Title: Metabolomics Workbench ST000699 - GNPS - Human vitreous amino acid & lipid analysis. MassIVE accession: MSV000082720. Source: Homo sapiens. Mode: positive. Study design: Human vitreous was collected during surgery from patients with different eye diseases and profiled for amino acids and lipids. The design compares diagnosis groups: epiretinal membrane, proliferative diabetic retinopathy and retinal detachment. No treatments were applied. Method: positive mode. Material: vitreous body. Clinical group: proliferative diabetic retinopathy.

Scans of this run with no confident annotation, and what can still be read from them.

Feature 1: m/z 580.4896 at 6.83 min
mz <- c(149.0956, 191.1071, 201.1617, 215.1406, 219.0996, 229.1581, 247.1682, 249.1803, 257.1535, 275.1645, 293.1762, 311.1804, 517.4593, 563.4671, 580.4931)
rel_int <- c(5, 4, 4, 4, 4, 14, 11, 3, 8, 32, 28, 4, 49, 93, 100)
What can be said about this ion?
Likely formula C35H62O5 ([M+NH4]+, ion C35H66NO5+).

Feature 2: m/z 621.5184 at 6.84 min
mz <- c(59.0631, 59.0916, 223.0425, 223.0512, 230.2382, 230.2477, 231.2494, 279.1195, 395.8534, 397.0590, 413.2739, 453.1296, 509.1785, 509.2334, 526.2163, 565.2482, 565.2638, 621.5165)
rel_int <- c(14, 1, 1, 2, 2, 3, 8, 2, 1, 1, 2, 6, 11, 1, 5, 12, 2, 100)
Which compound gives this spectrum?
The ion is C37H69N2O5+. This ion alone may not settle the call.

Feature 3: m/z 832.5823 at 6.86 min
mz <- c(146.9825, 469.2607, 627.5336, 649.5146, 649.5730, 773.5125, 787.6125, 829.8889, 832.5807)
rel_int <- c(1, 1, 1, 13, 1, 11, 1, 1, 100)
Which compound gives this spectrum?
Likely formula C46H84NO8P ([M+Na]+, ion C46H84NNaO8P+). Class: Glycerophospholipids.

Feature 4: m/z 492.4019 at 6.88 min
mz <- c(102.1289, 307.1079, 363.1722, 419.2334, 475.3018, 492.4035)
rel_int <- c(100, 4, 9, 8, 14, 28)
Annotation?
Tentative formulas, best first: C30H54NO4+ (score 0.12, explains 42%). Small ions: 102.1289 C6H16N+.

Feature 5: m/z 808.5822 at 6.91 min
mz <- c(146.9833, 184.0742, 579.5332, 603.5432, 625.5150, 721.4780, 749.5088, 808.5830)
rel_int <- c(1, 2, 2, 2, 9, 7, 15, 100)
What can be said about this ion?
Peaks explained: 749.5088 C41H75NaO8P+, 721.4780 C39H71NaO8P+, 146.9833 C4H4O4P+. Likely the lipid PC 36:2 (C44H84NO8P, [M+Na]+).

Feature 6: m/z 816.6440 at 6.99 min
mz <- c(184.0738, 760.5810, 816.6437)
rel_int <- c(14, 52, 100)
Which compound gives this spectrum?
Fragments: 760.5810 C42H83NO8P+, 184.0738 C5H15NO4P+. Likely formula C46H90NO8P ([M+H]+, ion C46H91NO8P+). Class: Glycerophospholipids.

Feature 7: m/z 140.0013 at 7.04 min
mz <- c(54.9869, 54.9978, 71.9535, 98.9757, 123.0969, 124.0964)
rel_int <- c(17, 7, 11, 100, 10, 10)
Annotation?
Likely inorganic or metal-containing ion.

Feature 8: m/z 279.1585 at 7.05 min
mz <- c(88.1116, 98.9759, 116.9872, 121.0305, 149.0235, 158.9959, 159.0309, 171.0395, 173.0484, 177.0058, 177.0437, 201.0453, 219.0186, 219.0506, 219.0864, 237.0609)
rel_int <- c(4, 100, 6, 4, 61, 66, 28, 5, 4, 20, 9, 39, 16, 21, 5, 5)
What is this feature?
Likely calcium adduct ion: CaC10H27N2O4+.

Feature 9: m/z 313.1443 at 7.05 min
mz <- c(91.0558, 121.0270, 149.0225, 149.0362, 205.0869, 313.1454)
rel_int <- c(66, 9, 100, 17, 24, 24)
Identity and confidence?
Likely Benzyl butyl phthalate, CCCCOC(=O)c1ccccc1C(=O)OCc1ccccc1 or a close isomer (C19H20O4, [M+H]+). This scan alone may not settle the call.
Ranked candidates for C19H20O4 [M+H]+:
  Benzyl butyl phthalate, CCCCOC(=O)c1ccccc1C(=O)OCc1ccccc1, p=0.77
  none of these, p=0.23

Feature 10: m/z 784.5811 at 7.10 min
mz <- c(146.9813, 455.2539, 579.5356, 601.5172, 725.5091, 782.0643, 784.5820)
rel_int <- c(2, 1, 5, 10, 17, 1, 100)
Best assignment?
Ion formula probably C42H84NNaO8P+.

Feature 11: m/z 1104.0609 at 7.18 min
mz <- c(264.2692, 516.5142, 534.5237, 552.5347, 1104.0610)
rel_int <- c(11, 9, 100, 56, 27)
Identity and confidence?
Assigned ions: 516.5142 C35H66NO+, 264.2692 C18H34N+. Ion formula probably C70H139N2O6+. Some main peaks are unassigned, so the spectrum may be mixed.

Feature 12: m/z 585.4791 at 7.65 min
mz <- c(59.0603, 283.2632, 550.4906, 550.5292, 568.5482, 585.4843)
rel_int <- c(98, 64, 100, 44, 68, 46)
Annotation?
Ion formula probably C33H65N2O6+. This ion alone may not settle the call.

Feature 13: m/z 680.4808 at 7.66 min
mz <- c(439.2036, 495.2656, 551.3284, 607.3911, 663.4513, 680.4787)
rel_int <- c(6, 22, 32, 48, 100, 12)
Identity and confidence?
Assigned ions: 663.4513 C42H64O4P+, 607.3911 C38H56O4P+. Likely Tris(2,4-di-tert-butylphenyl)phosphate, CC(C)(C)c1ccc(OP(=O)(Oc2ccc(C(C)(C)C)cc2C(C)(C)C)Oc2ccc(C(C)(C)C)cc2C(C)(C)C)c(C(C)(C)C)c1 or a close isomer (C42H63O4P, [M+NH4]+). Class: Organic phosphoric acids and derivatives.
Ranked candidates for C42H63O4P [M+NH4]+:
  Tris(2,4-di-tert-butylphenyl)phosphate, CC(C)(C)c1ccc(OP(=O)(Oc2ccc(C(C)(C)C)cc2C(C)(C)C)Oc2ccc(C(C)(C)C)cc2C(C)(C)C)c(C(C)(C)C)c1, p=0.49
  tris(3,5-ditert-butylphenyl) phosphate, CC(C)(C)c1cc(OP(=O)(Oc2cc(C(C)(C)C)cc(C(C)(C)C)c2)Oc2cc(C(C)(C)C)cc(C(C)(C)C)c2)cc(C(C)(C)C)c1, p=0.04
  none of these, p=0.47

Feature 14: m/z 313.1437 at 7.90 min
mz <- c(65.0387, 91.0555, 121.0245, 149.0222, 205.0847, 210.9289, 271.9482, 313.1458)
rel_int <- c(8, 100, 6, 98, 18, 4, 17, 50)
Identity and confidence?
Ion formula probably C19H21O4+. This scan alone may not settle the call.

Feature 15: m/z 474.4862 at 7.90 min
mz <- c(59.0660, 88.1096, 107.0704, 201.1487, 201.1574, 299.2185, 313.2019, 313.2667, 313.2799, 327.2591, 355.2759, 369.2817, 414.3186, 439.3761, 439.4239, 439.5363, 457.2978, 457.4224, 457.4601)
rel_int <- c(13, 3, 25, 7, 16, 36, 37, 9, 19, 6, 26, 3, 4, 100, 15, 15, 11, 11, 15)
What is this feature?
Ion formula probably C29H64NO3+. This scan alone may not settle the call. Some main peaks are unassigned, so the spectrum may be mixed.

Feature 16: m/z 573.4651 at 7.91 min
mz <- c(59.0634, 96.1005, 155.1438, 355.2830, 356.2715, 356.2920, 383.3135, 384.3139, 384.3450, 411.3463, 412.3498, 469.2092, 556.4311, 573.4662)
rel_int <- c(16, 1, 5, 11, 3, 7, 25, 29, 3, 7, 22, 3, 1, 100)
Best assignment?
Ion formula probably C35H66KO3+. This ion alone may not settle the call.
